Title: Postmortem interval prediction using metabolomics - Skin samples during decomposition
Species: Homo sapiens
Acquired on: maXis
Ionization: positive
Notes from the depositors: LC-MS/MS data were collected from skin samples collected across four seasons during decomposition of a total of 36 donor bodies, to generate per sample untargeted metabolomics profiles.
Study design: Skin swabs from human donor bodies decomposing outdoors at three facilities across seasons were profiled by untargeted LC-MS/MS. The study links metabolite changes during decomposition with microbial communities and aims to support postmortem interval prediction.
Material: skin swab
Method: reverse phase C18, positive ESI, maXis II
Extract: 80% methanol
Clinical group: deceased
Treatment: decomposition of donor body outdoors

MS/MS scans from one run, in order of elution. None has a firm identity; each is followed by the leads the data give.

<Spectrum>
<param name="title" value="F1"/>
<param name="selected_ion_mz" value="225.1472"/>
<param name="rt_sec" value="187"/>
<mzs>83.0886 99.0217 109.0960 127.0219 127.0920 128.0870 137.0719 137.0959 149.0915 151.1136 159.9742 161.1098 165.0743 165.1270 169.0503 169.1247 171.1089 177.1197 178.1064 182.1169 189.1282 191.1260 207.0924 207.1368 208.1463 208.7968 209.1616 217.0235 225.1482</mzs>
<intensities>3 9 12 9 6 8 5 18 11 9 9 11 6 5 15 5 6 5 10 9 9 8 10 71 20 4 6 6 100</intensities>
<assignment>"" "" "" "" "" "" "" "C9H13O+ (C4H8O2 lost)" "" "C10H15O+ (C3H6O2 lost)" "" "" "" "C11H17O+ (C2H4O2 lost)" "" "" "" "" "" "" "C13H17O+ (2 H2O lost)" "" "" "C13H19O2+ (H2O lost)" "" "" "" "" "C13H21O3+ precursor"</assignment>
</Spectrum>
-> Best ion formula, uncertain: C13H21O3+. Confidence 0.60.
Candidates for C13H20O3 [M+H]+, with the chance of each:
Annuionone A, CC(=O)CCC1C2(C)COC1(C)CC(=O)C2 0.06
CCCC12CCC(=O)CC1(O)CCCC2=O 0.04
something else 0.90

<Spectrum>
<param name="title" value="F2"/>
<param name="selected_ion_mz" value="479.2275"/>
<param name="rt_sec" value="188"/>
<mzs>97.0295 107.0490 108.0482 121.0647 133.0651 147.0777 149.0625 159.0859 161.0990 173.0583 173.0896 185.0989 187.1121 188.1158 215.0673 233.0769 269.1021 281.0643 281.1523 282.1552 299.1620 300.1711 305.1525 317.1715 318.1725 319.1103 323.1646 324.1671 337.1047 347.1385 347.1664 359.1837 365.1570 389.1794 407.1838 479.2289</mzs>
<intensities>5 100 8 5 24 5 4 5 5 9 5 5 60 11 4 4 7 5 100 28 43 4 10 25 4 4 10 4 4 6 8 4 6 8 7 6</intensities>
<assignment>"C5H5O2+" "C7H7O+" "" "C8H9O+" "C9H9O+" "" "" "" "" "C11H9O2+" "" "" "C13H15O+" "" "" "" "C13H17O6+" "C13H13O7+" "C19H21O2+" "" "C19H23O3+" "" "" "C19H25O4+" "" "" "" "" "" "" "" "C21H27O5+" "C19H25O7+" "C18H29O9+ (C7H6 lost)" "C25H27O5+ (H8O4 lost)" "C25H35O9+ precursor"</assignment>
</Spectrum>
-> Tentatively OCC1OC(OC(CCc2ccc(O)cc2)CC(O)CCc2ccc(O)cc2)C(O)C(O)C1O or a related isomer (C25H34O9, [M+H]+). Likely class: Diarylheptanoids. Confidence 0.51.
Candidates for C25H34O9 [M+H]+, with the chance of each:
OCC1OC(OC(CCc2ccc(O)cc2)CC(O)CCc2ccc(O)cc2)C(O)C(O)C1O 0.32
OCC1OC(OC(CCc2ccc(O)cc2)C(O)CCCc2ccc(O)cc2)C(O)C(O)C1O 0.04
something else 0.64

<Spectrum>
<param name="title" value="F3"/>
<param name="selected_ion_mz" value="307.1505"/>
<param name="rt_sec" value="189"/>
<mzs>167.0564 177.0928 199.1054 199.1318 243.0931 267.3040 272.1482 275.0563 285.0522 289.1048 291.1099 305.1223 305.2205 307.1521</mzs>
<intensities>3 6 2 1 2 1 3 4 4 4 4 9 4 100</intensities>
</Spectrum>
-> Best ion formula, uncertain: C15H24NaO5+. Another ion of the same compound would help confirm this.
